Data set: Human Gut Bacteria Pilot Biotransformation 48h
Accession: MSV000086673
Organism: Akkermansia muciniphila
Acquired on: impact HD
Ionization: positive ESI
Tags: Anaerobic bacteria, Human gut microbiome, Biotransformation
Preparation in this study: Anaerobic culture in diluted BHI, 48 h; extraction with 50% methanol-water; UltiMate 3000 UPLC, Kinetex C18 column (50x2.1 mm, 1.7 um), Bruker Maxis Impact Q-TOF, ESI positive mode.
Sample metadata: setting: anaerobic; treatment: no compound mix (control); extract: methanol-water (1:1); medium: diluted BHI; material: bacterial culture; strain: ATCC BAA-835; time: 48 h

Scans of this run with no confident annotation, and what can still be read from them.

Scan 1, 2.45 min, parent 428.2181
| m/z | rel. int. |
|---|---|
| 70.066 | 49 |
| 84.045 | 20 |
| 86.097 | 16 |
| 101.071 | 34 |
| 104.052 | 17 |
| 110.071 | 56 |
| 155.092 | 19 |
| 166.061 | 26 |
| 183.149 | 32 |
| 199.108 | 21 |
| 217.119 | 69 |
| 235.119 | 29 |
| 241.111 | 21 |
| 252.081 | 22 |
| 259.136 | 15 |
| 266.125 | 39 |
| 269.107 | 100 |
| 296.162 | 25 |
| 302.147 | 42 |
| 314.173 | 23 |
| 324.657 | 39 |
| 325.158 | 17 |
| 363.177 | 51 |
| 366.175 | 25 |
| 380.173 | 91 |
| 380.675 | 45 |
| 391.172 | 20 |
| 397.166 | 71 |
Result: Fragments with one fitting formula: 101.071 C4H9N2O+, 86.097 C5H12N+, 84.045 C4H6NO+, 70.066 C4H8N+. Formula: undetermined. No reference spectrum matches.

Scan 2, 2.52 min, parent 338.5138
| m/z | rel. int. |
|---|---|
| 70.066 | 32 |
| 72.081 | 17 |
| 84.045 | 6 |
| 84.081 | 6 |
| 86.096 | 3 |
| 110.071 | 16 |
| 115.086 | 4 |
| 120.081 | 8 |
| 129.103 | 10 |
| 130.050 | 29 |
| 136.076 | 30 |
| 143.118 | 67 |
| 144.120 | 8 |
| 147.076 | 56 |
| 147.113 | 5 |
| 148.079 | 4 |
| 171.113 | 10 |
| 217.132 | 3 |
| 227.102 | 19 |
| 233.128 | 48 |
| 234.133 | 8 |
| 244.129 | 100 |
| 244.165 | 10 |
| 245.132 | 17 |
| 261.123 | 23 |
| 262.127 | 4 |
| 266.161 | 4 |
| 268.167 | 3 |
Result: Fragments with one fitting formula: 130.050 C5H8NO3+, 120.081 C8H10N+, 84.081 C5H10N+, 84.045 C4H6NO+, 72.081 C4H10N+, 70.066 C4H8N+. Formula: undetermined. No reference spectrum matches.

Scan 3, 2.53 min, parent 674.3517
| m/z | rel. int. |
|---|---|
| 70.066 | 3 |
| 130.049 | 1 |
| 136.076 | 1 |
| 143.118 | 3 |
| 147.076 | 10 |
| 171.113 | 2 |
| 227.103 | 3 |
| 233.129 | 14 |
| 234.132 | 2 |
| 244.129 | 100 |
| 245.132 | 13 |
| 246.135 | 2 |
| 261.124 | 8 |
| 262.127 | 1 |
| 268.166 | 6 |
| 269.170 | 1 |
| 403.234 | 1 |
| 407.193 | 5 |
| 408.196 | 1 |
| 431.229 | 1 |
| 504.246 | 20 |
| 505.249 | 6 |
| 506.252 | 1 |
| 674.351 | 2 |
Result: [M+H]+ of C32H47N7O9; a weak lead is CC(N)C(=O)NC(C(=O)N1CCCC1C(=O)NC(Cc1ccc(O)cc1)C(=O)N1CCCC1C(=O)NC(CCC(N)=O)C(=O)O)C(C)C or something close to it. Confidence 0.51.
Peaks: 147.076 C5H11N2O3+ | 233.129 C13H17N2O2+ | 261.124 C14H17N2O3+ | 268.166 C13H22N3O3+ | 407.193 C19H27N4O6+ | 674.351 C32H48N7O9+ precursor
Ranked candidates for C32H47N7O9 [M+H]+: CC(N)C(=O)NC(C(=O)N1CCCC1C(=O)NC(Cc1ccc(O)cc1)C(=O)N1CCCC1C(=O)NC(CCC(N)=O)C(=O)O)C(C)C, p=51% | not listed, p=49%

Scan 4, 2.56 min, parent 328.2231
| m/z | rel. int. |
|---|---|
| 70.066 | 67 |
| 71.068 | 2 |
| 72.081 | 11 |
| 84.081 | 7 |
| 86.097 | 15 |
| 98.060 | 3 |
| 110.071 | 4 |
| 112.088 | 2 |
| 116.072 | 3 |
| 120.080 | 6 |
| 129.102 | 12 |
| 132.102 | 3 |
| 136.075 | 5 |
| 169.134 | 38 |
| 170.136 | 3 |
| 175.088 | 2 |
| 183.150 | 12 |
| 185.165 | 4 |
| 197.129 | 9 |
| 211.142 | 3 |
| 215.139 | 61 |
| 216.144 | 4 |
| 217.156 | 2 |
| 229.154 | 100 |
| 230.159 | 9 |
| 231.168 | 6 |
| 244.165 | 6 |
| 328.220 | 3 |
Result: [M+H]+ of C16H29N3O4; a weak lead is Diprotin B, CC(C)CC(NC(=O)C1CCCN1C(=O)C(N)C(C)C)C(=O)O or something close to it. Class: Carboxylic acids and derivatives. Confidence 0.52.
Peaks: 70.066 C4H8N+ | 72.081 C4H10N+ | 84.081 C5H10N+ | 86.097 C5H12N+ | 120.080 C8H10N+ | 136.075 C8H10NO+ | 169.134 C9H17N2O+ | 183.150 C10H19N2O+ | 197.129 C10H17N2O2+ | 215.139 C10H19N2O3+ | 229.154 C11H21N2O3+ (loss of C5H9NO) | 244.165 C11H22N3O3+ (loss of C5H8O) | 328.220 C16H30N3O4+ precursor
Ranked candidates for C16H29N3O4 [M+H]+: Diprotin B, CC(C)CC(NC(=O)C1CCCN1C(=O)C(N)C(C)C)C(=O)O, p=30% | CCC(C)C(NC(=O)C1CCCN1C(=O)C(N)C(C)C)C(=O)O, p=11% | not listed, p=59%

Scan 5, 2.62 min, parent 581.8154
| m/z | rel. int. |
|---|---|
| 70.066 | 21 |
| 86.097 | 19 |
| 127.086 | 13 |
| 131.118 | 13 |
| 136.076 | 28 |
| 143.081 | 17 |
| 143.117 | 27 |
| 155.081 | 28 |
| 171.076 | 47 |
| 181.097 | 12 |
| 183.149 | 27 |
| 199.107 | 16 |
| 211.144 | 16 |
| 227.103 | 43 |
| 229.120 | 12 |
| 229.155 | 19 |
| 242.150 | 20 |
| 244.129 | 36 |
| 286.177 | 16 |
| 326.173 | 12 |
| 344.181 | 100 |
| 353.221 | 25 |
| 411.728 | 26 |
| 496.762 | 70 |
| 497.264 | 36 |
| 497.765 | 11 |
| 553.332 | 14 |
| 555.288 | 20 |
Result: Fragments with one fitting formula: 136.076 C8H10NO+, 86.097 C5H12N+, 70.066 C4H8N+. Formula: undetermined. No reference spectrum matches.

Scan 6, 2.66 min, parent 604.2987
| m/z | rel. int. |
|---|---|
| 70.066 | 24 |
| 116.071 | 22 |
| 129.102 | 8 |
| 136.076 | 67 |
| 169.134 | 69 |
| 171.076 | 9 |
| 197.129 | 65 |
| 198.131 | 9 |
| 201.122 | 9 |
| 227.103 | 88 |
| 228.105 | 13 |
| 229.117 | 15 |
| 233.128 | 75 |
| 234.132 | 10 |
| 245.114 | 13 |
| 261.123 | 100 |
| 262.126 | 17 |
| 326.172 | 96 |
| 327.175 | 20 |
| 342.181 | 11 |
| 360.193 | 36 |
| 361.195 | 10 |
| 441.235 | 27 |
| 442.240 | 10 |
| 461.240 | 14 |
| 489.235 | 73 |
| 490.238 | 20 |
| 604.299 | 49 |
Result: [M+H]+ of C29H41N5O9; probably beta-casochemotide-1, CC(C)C(NC(=O)C1CCCN1C(=O)C(N)Cc1ccc(O)cc1)C(=O)NC(CCC(=O)O)C(=O)N1CCCC1C(=O)O or a near isomer. Class: Polypeptides. Confidence 0.73.
Peaks: 70.066 C4H8N+ | 116.071 C5H10NO2+ | 136.076 C8H10NO+ | 169.134 C9H17N2O+ | 171.076 C7H11N2O3+ | 197.129 C10H17N2O2+ | 201.122 C9H17N2O3+ | 227.103 C10H15N2O4+ | 229.117 C10H17N2O4+ | 233.128 C13H17N2O2+ | 245.114 C10H17N2O5+ | 261.123 C14H17N2O3+ | 326.172 C15H24N3O5+ | 342.181 C19H24N3O3+ | 489.235 C24H33N4O7+ | 604.299 C29H42N5O9+ precursor
Ranked candidates for C29H41N5O9 [M+H]+: beta-casochemotide-1, CC(C)C(NC(=O)C1CCCN1C(=O)C(N)Cc1ccc(O)cc1)C(=O)NC(CCC(=O)O)C(=O)N1CCCC1C(=O)O, p=73% | not listed, p=27%

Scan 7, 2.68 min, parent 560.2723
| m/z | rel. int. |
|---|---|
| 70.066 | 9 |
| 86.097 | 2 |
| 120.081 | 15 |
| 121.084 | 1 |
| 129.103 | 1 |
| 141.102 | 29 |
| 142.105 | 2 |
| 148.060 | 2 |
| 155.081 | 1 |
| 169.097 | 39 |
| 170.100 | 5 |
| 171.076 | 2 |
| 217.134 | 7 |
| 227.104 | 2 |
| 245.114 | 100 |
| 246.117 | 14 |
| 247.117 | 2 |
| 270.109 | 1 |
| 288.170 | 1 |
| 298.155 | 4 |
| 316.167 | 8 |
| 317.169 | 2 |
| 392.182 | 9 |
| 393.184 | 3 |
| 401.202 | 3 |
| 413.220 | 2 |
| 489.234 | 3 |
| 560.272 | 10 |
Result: [M+H]+ of C27H37N5O8; probably CC(N)C(=O)N1CCCC1C(=O)NC(Cc1ccccc1)C(=O)N1CCCC1C(=O)NC(CCC(=O)O)C(=O)O or a near isomer. Class: Polypeptides. Confidence 0.78.
Peaks: 70.066 C4H8N+ | 120.081 C8H10N+ | 141.102 C7H13N2O+ | 169.097 C8H13N2O2+ | 217.134 C13H17N2O+ | 245.114 C10H17N2O5+ | 298.155 C17H20N3O2+ | 316.167 C17H22N3O3+ | 560.272 C27H38N5O8+ precursor
Ranked candidates for C27H37N5O8 [M+H]+: CC(N)C(=O)N1CCCC1C(=O)NC(Cc1ccccc1)C(=O)N1CCCC1C(=O)NC(CCC(=O)O)C(=O)O, p=78% | not listed, p=22%

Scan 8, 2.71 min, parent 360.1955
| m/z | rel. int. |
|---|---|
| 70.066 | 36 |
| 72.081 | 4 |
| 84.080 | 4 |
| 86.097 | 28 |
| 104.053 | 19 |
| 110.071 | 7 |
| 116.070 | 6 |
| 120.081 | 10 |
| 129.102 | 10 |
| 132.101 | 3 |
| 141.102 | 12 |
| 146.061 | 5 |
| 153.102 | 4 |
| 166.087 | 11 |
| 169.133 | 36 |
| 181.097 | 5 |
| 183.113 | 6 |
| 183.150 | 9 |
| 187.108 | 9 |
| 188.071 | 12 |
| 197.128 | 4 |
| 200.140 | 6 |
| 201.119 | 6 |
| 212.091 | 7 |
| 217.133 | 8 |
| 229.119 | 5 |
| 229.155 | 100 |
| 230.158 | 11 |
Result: [M+H]+ of C16H29N3O4S; a weak lead is Met-Pro-Ile, CCC(C)C(NC(=O)C1CCCN1C(=O)C(N)CCSC)C(=O)O or something close to it. Confidence 0.51.
Peaks: 70.066 C4H8N+ | 72.081 C4H10N+ | 84.080 C5H10N+ | 86.097 C5H12N+ | 104.053 C4H10NS+ | 110.071 C5H8N3+ | 116.070 C5H10NO2+ | 120.081 C8H10N+ | 141.102 C7H13N2O+ | 146.061 C9H8NO+ | 166.087 C9H12NO2+ | 169.133 C9H17N2O+ | 181.097 C9H13N2O2+ | 183.113 C9H15N2O2+ | 183.150 C10H19N2O+ | 187.108 C8H15N2O3+ | 188.071 C11H10NO2+ | 197.128 C10H17N2O2+ | 212.091 C10H14NO4+ | 217.133 C13H17N2O+ | 229.119 C10H17N2O4+ | 229.155 C11H21N2O3+
Ranked candidates for C16H29N3O4S [M+H]+: Met-Pro-Ile, CCC(C)C(NC(=O)C1CCCN1C(=O)C(N)CCSC)C(=O)O, p=11% | Met-Pro-Leu, CSCCC(N)C(=O)N1CCCC1C(=O)NC(CC(C)C)C(=O)O, p=5% | not listed, p=84%

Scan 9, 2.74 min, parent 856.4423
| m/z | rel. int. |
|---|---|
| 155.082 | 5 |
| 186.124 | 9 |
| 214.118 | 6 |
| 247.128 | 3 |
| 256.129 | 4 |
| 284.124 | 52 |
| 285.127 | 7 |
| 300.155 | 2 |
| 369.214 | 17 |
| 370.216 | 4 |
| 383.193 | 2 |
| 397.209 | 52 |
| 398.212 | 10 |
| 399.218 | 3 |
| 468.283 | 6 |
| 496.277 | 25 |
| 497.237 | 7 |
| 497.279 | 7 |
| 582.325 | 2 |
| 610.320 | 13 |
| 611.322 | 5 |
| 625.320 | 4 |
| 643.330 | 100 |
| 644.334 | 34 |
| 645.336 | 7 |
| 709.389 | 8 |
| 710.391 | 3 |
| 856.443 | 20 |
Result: Ion C37H62N9O14+, likely [M+H]+ of C37H61N9O14; structure open. Class: Carboxylic acids and derivatives. Confidence 0.85.
Peaks: 155.082 C7H11N2O2+ | 186.124 C8H16N3O2+ | 214.118 C9H16N3O3+ | 856.443 C37H62N9O14+ precursor
Ranked candidates for C37H61N9O14 [M+H]+: CCC(C)C(NC(=O)C(CCC(=O)O)NC(=O)CNC(=O)C1CCCN1C(=O)C(NC(=O)C(N)CC(N)=O)C(C)C)C(=O)NC(C(=O)NC(CCC(=O)O)C(=O)O)C(C)C (in silico), p=7% | CC(C)CC(NC(=O)C(CCC(=O)O)NC(=O)CNC(=O)C1CCCN1C(=O)C(NC(=O)C(N)CC(N)=O)C(C)C)C(=O)NC(C(=O)NC(CCC(=O)O)C(=O)O)C(C)C (in silico), p=4% | not listed, p=89%

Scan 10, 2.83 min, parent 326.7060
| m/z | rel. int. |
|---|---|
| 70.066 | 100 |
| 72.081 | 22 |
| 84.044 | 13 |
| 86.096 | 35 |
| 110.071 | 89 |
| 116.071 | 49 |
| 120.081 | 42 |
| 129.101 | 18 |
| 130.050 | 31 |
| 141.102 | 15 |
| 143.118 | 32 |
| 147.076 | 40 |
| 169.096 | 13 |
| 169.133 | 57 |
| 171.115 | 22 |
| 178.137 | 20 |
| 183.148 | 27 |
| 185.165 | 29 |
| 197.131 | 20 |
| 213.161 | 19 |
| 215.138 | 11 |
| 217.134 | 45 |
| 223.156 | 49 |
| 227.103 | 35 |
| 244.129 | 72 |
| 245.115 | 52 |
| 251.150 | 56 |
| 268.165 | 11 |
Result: Fragments with one fitting formula: 120.081 C8H10N+, 116.071 C5H10NO2+, 86.096 C5H12N+, 84.044 C4H6NO+, 72.081 C4H10N+, 70.066 C4H8N+. Formula: undetermined. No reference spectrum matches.

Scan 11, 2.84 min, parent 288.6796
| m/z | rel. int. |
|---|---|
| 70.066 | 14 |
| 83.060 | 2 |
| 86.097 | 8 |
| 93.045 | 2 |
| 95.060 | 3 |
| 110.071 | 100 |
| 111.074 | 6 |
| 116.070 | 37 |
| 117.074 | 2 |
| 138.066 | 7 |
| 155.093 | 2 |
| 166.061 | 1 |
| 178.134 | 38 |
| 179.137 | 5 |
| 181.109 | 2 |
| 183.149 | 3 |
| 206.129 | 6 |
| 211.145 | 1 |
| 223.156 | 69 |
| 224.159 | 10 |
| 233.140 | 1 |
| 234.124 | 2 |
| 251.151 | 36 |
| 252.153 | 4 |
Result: Fragments with one fitting formula: 86.097 C5H12N+, 70.066 C4H8N+. Formula: undetermined. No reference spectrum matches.

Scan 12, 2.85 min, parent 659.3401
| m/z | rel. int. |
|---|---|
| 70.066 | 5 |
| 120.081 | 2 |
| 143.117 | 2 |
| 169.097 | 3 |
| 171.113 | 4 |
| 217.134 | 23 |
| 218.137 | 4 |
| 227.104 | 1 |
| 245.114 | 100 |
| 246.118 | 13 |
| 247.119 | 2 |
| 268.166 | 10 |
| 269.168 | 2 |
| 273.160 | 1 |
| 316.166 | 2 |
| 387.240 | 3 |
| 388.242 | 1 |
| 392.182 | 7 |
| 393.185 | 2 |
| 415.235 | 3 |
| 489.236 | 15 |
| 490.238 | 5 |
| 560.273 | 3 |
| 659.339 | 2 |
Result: [M+H]+ of C32H46N6O9; probably CC(NC(=O)C(N)C(C)C)C(=O)N1CCCC1C(=O)NC(Cc1ccccc1)C(=O)N1CCCC1C(=O)NC(CCC(=O)O)C(=O)O or a near isomer. Class: Carboxylic acids and derivatives. Confidence 0.80.
Peaks: 70.066 C4H8N+ | 171.113 C8H15N2O2+ | 217.134 C13H17N2O+ | 268.166 C13H22N3O3+ | 659.339 C32H47N6O9+ precursor
Ranked candidates for C32H46N6O9 [M+H]+: CC(NC(=O)C(N)C(C)C)C(=O)N1CCCC1C(=O)NC(Cc1ccccc1)C(=O)N1CCCC1C(=O)NC(CCC(=O)O)C(=O)O, p=80% | not listed, p=20%

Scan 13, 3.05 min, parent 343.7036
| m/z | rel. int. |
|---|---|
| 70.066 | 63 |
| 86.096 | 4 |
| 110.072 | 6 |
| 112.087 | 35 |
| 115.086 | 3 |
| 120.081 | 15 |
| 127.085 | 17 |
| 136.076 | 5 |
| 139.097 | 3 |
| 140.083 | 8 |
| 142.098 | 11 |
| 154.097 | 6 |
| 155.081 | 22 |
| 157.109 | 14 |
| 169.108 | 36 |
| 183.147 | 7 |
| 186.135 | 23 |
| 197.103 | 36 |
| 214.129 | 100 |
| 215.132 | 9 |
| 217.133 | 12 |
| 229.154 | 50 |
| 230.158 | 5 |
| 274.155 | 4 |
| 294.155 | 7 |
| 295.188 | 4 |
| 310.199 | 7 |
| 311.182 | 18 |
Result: Fragments with one fitting formula: 120.081 C8H10N+, 70.066 C4H8N+. Formula: undetermined. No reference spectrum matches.

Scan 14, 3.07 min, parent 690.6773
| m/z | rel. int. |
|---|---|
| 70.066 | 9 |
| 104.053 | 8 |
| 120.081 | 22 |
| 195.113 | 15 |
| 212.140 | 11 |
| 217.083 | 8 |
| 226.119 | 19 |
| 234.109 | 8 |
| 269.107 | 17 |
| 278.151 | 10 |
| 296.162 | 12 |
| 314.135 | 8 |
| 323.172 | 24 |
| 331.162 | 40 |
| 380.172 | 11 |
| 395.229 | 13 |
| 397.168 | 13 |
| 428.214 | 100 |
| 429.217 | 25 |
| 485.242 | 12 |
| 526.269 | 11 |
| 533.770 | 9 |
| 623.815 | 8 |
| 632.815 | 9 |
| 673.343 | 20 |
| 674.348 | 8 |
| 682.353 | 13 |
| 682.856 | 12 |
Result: Fragments with one fitting formula: 120.081 C8H10N+, 70.066 C4H8N+. Formula: undetermined. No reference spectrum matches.

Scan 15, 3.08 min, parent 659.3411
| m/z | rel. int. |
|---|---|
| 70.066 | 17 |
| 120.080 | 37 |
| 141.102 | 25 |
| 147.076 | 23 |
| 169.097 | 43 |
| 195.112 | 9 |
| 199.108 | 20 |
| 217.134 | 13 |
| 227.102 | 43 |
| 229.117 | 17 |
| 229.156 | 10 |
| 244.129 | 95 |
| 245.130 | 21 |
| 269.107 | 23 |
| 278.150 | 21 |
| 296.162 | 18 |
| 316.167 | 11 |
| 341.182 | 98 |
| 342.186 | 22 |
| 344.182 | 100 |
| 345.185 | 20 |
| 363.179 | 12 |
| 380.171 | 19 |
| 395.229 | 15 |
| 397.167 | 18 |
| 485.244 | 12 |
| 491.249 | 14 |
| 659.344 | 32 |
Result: Ion C32H47N6O9+, likely [M+H]+ of C32H46N6O9; structure open. Confidence 0.83.
Peaks: 70.066 C4H8N+ | 120.080 C8H10N+ | 141.102 C7H13N2O+ | 147.076 C5H11N2O3+ | 169.097 C8H13N2O2+ | 195.112 C10H15N2O2+ | 199.108 C9H15N2O3+ | 217.134 C13H17N2O+ | 229.117 C10H17N2O4+ | 229.156 C11H21N2O3+ | 244.129 C10H18N3O4+ | 278.150 C14H20N3O3+ | 316.167 C17H22N3O3+ | 344.182 C15H26N3O6+ | 485.244 C30H33N2O4+ | 659.344 C32H47N6O9+ precursor
Ranked candidates for C32H46N6O9 [M+H]+: CC(N)C(=O)N1CCCC1C(=O)NC(Cc1ccccc1)C(=O)N1CCCC1C(=O)NC(CCC(=O)O)C(=O)NC(C(=O)O)C(C)C (in silico), p=13% | not listed, p=87%
